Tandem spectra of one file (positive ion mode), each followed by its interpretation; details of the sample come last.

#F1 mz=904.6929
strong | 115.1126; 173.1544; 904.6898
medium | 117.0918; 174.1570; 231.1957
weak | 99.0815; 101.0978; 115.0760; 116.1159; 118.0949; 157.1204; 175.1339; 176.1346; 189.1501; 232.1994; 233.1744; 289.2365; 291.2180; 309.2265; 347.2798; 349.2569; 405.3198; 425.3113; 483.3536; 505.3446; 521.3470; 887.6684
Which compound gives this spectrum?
Best ion formula, uncertain: C46H98NO15+. Estimated probability 0.66. Eluted at 7.6 min.
Annotated peaks: 115.1126 C7H15O+; 117.0918 C6H13O2+; 173.1544 C10H21O2+; 175.1339 C9H19O3+; 231.1957 C13H27O3+; 233.1744 C12H25O4+; 289.2365 C16H33O4+; 904.6898 C46H98NO15+ precursor
Candidates for C46H94O15 [M+NH4]+, with the chance of each: CCCCOCC(C)OCC(C)OCC(C)OCC(C)OCC(C)OCC(C)OCC(C)OCC(C)OCC(C)OCC(C)OCC(C)OCC(C)OCC(C)OCC(C)O: 0.43; CCCCOC(C)COC(C)COC(C)COC(C)COC(C)COC(C)COC(C)COC(C)COC(C)COC(C)COC(C)COC(C)COC(C)COC(C)CO: 0.09; other: 0.48

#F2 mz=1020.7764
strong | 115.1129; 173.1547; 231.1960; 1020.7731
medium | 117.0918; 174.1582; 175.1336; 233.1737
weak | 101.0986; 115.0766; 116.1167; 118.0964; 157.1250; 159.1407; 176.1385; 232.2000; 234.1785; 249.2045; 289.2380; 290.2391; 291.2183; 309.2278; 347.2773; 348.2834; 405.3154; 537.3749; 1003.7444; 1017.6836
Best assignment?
Best ion formula, uncertain: C52H110NO17+. Estimated probability 0.64. Eluted at 8.0 min.
Annotated peaks: 117.0918 C6H13O2+; 173.1547 C10H21O2+; 175.1336 C9H19O3+; 231.1960 C13H27O3+; 233.1737 C12H25O4+; 289.2380 C16H33O4+; 1020.7731 C52H110NO17+ precursor
Candidates for C52H106O17 [M+NH4]+, with the chance of each: CCCCOCC(C)OCC(C)OCC(C)OCC(C)OCC(C)OCC(C)OCC(C)OCC(C)OCC(C)OCC(C)OCC(C)OCC(C)OCC(C)OCC(C)OCC(C)OCC(C)O: 0.48; other: 0.52

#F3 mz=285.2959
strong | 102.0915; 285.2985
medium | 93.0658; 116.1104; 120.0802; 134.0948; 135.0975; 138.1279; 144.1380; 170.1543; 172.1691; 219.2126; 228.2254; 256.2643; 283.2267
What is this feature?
No annotation. Eluted at 7.5 min.

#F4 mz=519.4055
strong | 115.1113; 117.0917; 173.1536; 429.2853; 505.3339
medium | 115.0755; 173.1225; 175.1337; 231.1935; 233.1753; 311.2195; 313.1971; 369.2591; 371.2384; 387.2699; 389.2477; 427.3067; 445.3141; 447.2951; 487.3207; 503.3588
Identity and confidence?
Best ion formula, uncertain: C32H55O5+. A better scan would help confirm this. Estimated probability 0.86. Eluted at 8.0 min.
Annotated peaks: 115.0755 C6H11O2+; 115.1113 C7H15O+; 117.0917 C6H13O2+; 173.1536 C10H21O2+; 175.1337 C9H19O3+; 233.1753 C12H25O4+

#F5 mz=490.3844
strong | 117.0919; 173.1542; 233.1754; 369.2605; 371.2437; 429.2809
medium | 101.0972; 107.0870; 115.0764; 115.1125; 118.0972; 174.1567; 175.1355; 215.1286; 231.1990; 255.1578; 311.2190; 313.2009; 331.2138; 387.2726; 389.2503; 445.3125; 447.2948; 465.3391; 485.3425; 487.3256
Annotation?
Low-mass fragments fit 173.1542 C10H21O2+, 117.0919 C6H13O2+, 115.1125 C7H15O+, 115.0764 C6H11O2+, 101.0972 C6H13O+. Eluted at 7.8 min.

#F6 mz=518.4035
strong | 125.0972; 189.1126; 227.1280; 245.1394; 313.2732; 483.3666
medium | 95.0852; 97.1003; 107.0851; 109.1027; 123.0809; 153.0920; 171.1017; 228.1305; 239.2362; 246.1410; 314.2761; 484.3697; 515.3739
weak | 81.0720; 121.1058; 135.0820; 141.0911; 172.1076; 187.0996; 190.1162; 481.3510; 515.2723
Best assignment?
Best ion formula, uncertain: C28H56NO7+. Eluted at 7.7 min.
Annotated peaks: 95.0852 C7H11+; 97.1003 C7H13+; 107.0851 C8H11+; 123.0809 C8H11O+; 141.0911 C8H13O2+; 153.0920 C9H13O2+; 171.1017 C9H15O3+; 189.1126 C9H17O4+; 227.1280 C12H19O4+; 239.2362 C16H31O+; 245.1394 C12H21O5+; 313.2732 C19H37O3+; 483.3666 C28H51O6+ (H2O + NH3 lost)

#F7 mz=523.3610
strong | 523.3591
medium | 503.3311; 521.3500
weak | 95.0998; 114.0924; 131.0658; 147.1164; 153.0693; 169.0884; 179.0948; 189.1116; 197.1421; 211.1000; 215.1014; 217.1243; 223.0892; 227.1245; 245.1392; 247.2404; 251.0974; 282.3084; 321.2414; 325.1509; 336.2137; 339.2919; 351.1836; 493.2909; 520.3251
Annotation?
The ion is C28H52NaO7+. A better scan would help confirm this. Eluted at 7.8 min.

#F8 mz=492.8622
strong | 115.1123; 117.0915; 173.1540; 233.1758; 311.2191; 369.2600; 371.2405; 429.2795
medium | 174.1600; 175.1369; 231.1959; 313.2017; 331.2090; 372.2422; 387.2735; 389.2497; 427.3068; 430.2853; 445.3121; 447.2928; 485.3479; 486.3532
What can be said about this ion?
Low-mass fragments fit 117.0915 C6H13O2+, 115.1123 C7H15O+. Eluted at 7.8 min.

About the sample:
Organism: Homo sapiens
MS platform: maXis
Run details: time: clinic visit; clinical group: transplant recipients, chronic illness; extract: methanol 100%; method: reverse phase C18, ESI positive, maXis Impact HD; material: hand skin swab; treatment: immunosuppressant therapy after organ transplant; side: Left
Dataset: ImmunosuppressantStudy Skin mzXML PUBLIC
Accession: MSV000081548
